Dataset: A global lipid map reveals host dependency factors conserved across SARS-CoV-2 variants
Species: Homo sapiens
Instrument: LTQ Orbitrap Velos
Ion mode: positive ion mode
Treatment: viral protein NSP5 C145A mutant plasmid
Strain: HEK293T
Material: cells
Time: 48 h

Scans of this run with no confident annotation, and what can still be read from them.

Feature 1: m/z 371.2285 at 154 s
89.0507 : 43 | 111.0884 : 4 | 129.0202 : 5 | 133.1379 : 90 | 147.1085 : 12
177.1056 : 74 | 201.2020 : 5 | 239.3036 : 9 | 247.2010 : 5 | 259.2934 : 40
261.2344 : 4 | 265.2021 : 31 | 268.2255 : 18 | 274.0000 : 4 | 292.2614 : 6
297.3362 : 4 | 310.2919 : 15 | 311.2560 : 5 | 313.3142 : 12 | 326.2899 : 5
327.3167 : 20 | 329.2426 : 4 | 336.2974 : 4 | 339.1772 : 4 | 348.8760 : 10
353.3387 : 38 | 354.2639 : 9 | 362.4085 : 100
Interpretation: Composition C16H35O9+; not identified further. A better scan would help confirm this. Much of the strong signal is not assigned to this ion.

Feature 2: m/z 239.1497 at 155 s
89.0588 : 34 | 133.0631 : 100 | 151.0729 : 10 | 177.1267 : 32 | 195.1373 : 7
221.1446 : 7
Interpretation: Best ion formula, uncertain: C10H23O6+. A better scan would help confirm this. Much of the strong signal is not assigned to this ion.

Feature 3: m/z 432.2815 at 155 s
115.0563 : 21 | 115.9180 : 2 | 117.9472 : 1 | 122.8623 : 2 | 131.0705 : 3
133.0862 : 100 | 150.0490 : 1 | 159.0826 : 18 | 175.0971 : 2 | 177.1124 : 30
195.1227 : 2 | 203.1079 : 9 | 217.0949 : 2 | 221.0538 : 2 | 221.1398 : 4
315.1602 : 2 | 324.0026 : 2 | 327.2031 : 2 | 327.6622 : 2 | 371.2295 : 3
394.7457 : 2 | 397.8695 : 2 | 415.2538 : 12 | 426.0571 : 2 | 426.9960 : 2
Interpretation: [M+NH4]+ of C18H38O10, probably Nonaethylene glycol, OCCOCCOCCOCCOCCOCCOCCOCCOCCO. Likely class: Organooxygen compounds. Estimated probability 0.88.
Peak assignments: 415.2538 C18H39O10+ loss of NH3 | 203.1079 C13H15O2+ | 177.1124 C8H17O4+ from *CCOCCOCCOCCO | 133.0862 C6H13O3+ from *CCOCCOCCO
Possible structures for C18H38O10 [M+NH4]+ (probability): Nonaethylene glycol, OCCOCCOCCOCCOCCOCCOCCOCCOCCO 0.88 | something else 0.12

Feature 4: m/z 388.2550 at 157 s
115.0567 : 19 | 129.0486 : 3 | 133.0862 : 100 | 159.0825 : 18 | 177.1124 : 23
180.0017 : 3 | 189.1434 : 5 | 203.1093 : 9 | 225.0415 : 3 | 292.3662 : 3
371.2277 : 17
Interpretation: [M+NH4]+ of C16H34O9, probably Octaethylene glycol, OCCOCCOCCOCCOCCOCCOCCOCCO. A better scan would help confirm this. Estimated probability 0.72.
Peak assignments: 371.2277 C16H35O9+ loss of NH3 | 177.1124 C8H17O4+ from *CCOCCOCCOCCO | 133.0862 C6H13O3+ from *CCOCCOCCO
Possible structures for C16H34O9 [M+NH4]+ (probability): Octaethylene glycol, OCCOCCOCCOCCOCCOCCOCCOCCO 0.72 | something else 0.28

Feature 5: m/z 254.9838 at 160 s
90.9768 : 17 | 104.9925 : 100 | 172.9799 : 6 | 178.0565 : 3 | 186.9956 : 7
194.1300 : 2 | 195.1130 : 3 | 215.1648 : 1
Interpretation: Reads as salt cluster ion (C5H7O6Na4+). Estimated probability 0.97.

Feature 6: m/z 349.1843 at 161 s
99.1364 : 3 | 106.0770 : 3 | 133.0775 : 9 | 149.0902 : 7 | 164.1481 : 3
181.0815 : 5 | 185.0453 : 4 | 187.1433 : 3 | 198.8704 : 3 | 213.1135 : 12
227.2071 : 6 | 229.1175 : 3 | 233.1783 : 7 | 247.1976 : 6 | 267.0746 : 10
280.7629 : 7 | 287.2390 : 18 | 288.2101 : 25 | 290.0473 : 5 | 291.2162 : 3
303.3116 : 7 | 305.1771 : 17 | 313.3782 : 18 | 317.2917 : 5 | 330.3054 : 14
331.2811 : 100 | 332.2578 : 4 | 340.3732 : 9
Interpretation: Best ion formula, uncertain: C14H30NaO8+. This ion alone may not settle the call. Much of the strong signal is not assigned to this ion.

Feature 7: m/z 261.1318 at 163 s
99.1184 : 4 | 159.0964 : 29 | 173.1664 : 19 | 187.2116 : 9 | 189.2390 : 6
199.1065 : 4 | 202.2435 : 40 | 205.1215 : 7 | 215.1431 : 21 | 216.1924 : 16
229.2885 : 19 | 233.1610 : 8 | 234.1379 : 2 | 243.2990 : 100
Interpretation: Best ion formula, uncertain: C10H22NaO6+. A better scan would help confirm this. Much of the strong signal is not assigned to this ion.

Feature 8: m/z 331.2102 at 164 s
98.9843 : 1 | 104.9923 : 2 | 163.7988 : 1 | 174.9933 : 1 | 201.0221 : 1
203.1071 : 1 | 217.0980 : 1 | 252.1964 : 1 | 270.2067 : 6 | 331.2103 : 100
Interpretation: Best ion formula, uncertain: C15H32NaO6+. This ion alone may not settle the call.

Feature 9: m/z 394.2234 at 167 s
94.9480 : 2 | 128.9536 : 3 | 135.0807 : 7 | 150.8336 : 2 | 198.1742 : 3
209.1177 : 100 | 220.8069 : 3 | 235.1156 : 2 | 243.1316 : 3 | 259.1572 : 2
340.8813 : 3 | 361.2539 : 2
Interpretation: [M+NH4]+ of C21H28O6, probably Bisphenol A bis(2,3-dihydroxypropyl) ether, CC(C)(c1ccc(OCC(O)CO)cc1)c1ccc(OCC(O)CO)cc1. Likely class: Benzene and substituted derivatives. A better scan would help confirm this. Estimated probability 0.90.
Peak assignments: 209.1177 C12H17O3+ from *C(C)(C)c1ccc(OCC(O)CO)cc1 | 135.0807 C9H11O+
Possible structures for C21H28O6 [M+NH4]+ (probability): Bisphenol A bis(2,3-dihydroxypropyl) ether, CC(C)(c1ccc(OCC(O)CO)cc1)c1ccc(OCC(O)CO)cc1 0.90 | something else 0.10

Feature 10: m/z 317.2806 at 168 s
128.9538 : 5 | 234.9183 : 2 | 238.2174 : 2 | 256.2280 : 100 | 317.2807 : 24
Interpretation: Best ion formula, uncertain: C17H37N2O3+. A better scan would help confirm this. Estimated probability 0.81.
Peak assignments: 317.2807 precursor | 256.2280 C15H30NO2+ loss of C2H7NO
Possible structures for C17H36N2O3 [M+H]+ (probability): O=C(CCCCCCCCCCCO)NCCCNCCO (in silico) 0.05 | CCCCCCCCCC(O)CC(=O)NCCCNCCO (in silico) 0.05 | something else 0.90

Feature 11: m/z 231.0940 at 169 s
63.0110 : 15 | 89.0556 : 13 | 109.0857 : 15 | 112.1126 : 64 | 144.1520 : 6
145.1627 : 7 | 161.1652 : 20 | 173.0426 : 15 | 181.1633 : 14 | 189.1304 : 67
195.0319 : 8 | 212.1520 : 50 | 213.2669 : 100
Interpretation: Unknown.

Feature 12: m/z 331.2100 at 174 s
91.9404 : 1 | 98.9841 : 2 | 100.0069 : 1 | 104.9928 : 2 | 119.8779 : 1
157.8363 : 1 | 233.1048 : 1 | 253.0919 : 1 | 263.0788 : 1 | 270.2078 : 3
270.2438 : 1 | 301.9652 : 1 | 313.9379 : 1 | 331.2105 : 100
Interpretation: Composition C15H32NaO6+; not identified further. This ion alone may not settle the call.

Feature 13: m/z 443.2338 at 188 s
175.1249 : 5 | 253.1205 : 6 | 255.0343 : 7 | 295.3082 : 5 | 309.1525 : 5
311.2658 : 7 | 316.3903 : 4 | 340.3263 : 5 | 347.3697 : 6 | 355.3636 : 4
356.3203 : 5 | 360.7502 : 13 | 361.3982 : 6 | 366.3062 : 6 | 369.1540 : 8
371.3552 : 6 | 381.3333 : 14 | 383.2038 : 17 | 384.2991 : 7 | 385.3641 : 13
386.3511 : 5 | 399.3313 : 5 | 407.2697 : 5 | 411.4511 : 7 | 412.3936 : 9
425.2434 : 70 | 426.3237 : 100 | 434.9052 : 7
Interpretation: Best ion formula, uncertain: C28H31N2O3+. Much of the strong signal is not assigned to this ion.

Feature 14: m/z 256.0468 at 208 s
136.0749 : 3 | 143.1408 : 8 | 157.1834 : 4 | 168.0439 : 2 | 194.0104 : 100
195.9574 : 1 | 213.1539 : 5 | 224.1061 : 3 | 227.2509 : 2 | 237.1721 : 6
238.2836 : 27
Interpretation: C11H14NO2S2+; most likely C11H13NO2S2 as [M+H]+. No structure assigned. A better scan would help confirm this. Estimated probability 0.92.
Peak assignments: 194.0104 C9H8NS2+ loss of C2H6O2
Possible structures for C11H13NO2S2 [M+H]+ (probability): 2-[2-(1,3-benzothiazol-2-ylsulfanyl)ethoxy]ethanol, OCCOCCSc1nc2ccccc2s1 0.43 | something else 0.57

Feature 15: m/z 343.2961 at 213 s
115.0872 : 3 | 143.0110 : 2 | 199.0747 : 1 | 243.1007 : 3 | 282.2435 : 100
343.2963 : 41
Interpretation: Best ion formula, uncertain: C19H39N2O3+. Estimated probability 0.78.
Peak assignments: 343.2963 precursor | 282.2435 C17H32NO2+ loss of C2H7NO
Possible structures for C19H38N2O3 [M+H]+ (probability): Lauramidopropyl betaine, CCCCCCCCCCCC(=O)NCCC[N+](C)(C)CC(=O)[O-] 0.10 | something else 0.90

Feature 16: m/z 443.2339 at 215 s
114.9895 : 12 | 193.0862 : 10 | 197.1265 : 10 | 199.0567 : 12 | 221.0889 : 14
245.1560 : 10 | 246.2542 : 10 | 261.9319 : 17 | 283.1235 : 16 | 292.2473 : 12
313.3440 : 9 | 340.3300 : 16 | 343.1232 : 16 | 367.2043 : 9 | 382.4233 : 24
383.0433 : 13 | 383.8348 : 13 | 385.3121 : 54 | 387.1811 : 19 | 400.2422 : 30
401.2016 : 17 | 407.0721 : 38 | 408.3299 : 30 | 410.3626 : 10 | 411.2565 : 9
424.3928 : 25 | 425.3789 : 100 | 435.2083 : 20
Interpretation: Best ion formula, uncertain: C28H31N2O3+. Much of the strong signal is not assigned to this ion.

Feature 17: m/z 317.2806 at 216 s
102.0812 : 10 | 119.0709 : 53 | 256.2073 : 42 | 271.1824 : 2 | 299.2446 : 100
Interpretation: Composition C17H37N2O3+; not identified further. A better scan would help confirm this.

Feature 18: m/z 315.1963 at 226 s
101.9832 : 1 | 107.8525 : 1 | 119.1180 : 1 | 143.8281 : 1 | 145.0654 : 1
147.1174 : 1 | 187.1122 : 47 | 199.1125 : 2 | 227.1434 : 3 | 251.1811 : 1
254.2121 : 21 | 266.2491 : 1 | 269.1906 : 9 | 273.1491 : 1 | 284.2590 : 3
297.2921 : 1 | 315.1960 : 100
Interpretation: [M+H]+ of C20H26O3, probably CC(C)c1ccc2c(c1)C(=O)CC1C(C)(C(=O)O)CCCC21C. Likely class: Prenol lipids. Estimated probability 0.71.
Peak assignments: 315.1960 precursor | 269.1906 C19H25O+ loss of CH2O2 | 227.1434 C16H19O+ loss of C4H8O2 | 199.1125 C14H15O+ | 187.1122 C13H15O+
Possible structures for C20H26O3 [M+H]+ (probability): CC(C)c1ccc2c(c1)C(=O)CC1C(C)(C(=O)O)CCCC21C 0.71 | CC(C)c1ccc2c(c1)CC(=O)C1C(C)(C(=O)O)CCCC21C 0.06 | CC(C)c1ccc2c(c1)C(=O)CC1C(C)(OC=O)CCCC21C 0.04 | CC(C)c1ccc2c(c1)C(=O)CC1(C)C(C(=O)O)CCCC21C 0.03 | something else 0.16

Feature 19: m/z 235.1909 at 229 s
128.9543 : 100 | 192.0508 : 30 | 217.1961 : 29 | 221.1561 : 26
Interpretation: Best ion formula, uncertain: C12H27O4+. A better scan would help confirm this.
